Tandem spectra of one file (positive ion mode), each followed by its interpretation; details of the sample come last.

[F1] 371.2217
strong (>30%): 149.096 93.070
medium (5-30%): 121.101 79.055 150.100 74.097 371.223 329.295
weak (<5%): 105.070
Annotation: Ion formula probably C23H31O4+. This ion alone may not settle the call. Eluted at 8.7 min.

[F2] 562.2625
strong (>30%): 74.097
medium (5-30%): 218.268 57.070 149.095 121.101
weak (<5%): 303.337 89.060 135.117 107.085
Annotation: By mass alone: 74.097 C4H12N+. No formula scored well. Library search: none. Eluted at 8.8 min.

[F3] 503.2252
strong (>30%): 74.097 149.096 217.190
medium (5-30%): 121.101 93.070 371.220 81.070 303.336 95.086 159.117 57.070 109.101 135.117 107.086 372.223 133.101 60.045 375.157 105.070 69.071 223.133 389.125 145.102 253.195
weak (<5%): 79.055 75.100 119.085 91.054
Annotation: By mass alone: 149.096 C10H13O+, 95.086 C7H11+, 93.070 C7H9+, 81.070 C6H9+, 74.097 C4H12N+. No formula scored well. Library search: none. Eluted at 8.8 min.

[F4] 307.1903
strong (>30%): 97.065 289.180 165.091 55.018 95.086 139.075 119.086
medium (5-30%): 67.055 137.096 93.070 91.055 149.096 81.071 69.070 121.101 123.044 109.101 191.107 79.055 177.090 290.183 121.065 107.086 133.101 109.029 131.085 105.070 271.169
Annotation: Precursor loses H2O to 289.180, 2 H2O to 271.169. Main product ions: 289.180 C18H25O3+, 165.091 C10H13O2+, 139.075 C8H11O2+, 97.065 C6H9O+, 95.086 C7H11+, 55.018 C3H3O+. C18H27O4+; most likely C18H26O4 as [M+H]+. No structure assigned. Eluted at 8.8 min.

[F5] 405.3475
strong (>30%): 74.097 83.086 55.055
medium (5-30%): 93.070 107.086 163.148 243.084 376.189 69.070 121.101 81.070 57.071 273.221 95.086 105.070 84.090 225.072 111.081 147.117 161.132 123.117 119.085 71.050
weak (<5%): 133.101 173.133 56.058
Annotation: By mass alone: 107.086 C8H11+, 93.070 C7H9+, 83.086 C6H11+, 74.097 C4H12N+, 69.070 C5H9+. No formula scored well. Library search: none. Eluted at 8.8 min.

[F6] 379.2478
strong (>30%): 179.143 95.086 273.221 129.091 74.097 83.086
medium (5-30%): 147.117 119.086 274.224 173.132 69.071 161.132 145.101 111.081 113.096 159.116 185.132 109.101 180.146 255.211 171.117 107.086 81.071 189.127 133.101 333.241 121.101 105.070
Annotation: Fragment formulas: 273.221 C19H29O+, 179.143 C12H19O+, 129.091 C7H13O2+, 95.086 C7H11+. C22H35O5+; most likely C22H34O5 as [M+H]+. No structure assigned. Eluted at 8.9 min.

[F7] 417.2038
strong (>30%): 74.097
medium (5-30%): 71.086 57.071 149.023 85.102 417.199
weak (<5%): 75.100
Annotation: The ion is C22H34KO5+. This ion alone may not settle the call. Much of the strong signal is not assigned to this ion. Eluted at 8.9 min.

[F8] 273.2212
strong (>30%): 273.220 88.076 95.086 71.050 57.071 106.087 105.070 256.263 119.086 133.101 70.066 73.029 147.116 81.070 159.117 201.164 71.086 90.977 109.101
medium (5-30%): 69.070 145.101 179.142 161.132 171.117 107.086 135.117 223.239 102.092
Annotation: By mass alone: 119.086 C9H11+, 105.070 C8H9+, 95.086 C7H11+, 73.029 C3H5O2+, 70.066 C4H8N+. Possible markers: 70.066 (proline immonium). No formula scored well. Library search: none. Eluted at 8.9 min.

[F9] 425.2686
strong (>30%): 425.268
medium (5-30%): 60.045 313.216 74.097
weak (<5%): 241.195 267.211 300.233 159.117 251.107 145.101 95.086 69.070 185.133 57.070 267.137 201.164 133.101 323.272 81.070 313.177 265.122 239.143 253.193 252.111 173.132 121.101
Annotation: Fragments: 313.216 C21H29O2+, 267.211 C20H27+, 241.195 C18H25+, 159.117 C12H15+. Ion formula probably C27H37O4+. Eluted at 8.9 min.

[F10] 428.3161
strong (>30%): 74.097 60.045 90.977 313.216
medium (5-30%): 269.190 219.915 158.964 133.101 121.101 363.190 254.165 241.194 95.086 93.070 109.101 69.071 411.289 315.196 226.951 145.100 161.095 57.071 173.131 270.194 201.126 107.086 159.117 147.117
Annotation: Precursor loses NH3 to 411.289. Fragment formulas: 313.216 C21H29O2+, 74.097 C4H12N+, 60.045 C2H6NO+. Ion formula probably C27H42NO3+. Eluted at 8.9 min.

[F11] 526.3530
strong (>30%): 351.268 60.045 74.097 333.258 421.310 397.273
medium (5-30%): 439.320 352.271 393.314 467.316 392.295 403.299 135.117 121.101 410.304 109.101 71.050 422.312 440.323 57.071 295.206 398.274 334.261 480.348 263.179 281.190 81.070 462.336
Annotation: Ion formula probably C32H48NO5+. Eluted at 9.0 min.

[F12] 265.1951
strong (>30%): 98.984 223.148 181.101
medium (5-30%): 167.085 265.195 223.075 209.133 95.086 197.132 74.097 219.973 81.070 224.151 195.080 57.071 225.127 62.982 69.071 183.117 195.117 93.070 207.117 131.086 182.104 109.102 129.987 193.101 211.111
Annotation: Precursor loses C3H6 to 223.148, C4H8 to 209.133, C5H8 to 197.132. Assigned ions: 209.133 C16H17+, 181.101 C14H13+, 167.085 C13H11+. The ion is C20H25+. Eluted at 9.0 min.

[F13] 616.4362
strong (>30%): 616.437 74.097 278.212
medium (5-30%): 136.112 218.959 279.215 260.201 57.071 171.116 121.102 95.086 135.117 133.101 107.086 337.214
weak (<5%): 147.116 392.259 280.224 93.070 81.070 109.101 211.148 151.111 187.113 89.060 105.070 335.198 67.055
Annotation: By mass alone: 136.112 C9H14N+, 135.117 C10H15+, 107.086 C8H11+, 95.086 C7H11+, 74.097 C4H12N+. No formula scored well. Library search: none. Eluted at 9.0 min.

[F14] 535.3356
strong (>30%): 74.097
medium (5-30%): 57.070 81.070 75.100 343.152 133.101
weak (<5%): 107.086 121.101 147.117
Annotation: By mass alone: 81.070 C6H9+, 74.097 C4H12N+. No formula scored well. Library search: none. Eluted at 9.1 min.

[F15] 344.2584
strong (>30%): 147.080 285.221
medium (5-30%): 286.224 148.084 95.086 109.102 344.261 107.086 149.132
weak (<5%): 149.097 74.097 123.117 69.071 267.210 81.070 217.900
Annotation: Assigned ions: 285.221 C20H29O+, 147.080 C10H11O+, 109.102 C8H13+, 95.086 C7H11+. Ion formula probably C22H34NO2+. Eluted at 9.1 min.

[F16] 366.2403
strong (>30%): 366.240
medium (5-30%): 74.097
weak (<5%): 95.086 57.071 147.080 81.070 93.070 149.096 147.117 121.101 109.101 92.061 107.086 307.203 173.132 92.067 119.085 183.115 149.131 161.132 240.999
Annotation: C22H33NNaO2+; most likely C22H33NO2 as [M+Na]+. No structure assigned. This ion alone may not settle the call. Eluted at 9.1 min.

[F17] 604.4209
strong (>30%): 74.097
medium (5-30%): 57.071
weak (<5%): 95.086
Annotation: Tentative formulas, best first: C35H58NO7+ (58% of fragment height). Assuming C35H58NO7+: assigned ions: 95.086 C7H11+, 74.097 C4H12N+, 57.071 C4H9+. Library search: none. Eluted at 9.1 min.

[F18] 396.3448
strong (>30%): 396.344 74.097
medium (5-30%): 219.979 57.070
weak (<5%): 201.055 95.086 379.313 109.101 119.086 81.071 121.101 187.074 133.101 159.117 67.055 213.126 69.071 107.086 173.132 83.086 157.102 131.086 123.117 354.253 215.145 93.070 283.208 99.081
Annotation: Ion formula probably C22H47NNaO3+. This ion alone may not settle the call. Eluted at 9.1 min.

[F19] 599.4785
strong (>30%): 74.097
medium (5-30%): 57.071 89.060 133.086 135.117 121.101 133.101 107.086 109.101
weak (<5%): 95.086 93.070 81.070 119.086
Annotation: Tentative formulas, best first: C37H63N2O4+ (78% of fragment height). Assuming C37H63N2O4+: peaks explained: 135.117 C10H15+, 74.097 C4H12N+, 57.071 C4H9+. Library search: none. Eluted at 9.1 min.

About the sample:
Source given for the study: environmental samples
Mass spectrometer: Q Exactive HF
Preparation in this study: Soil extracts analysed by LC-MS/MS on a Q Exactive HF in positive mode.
Material: forest soil
Method: positive mode LC-MS/MS, Q Exactive HF
Setting: forest
Study: Tuebingen Forest Soil Meta-Metabolome
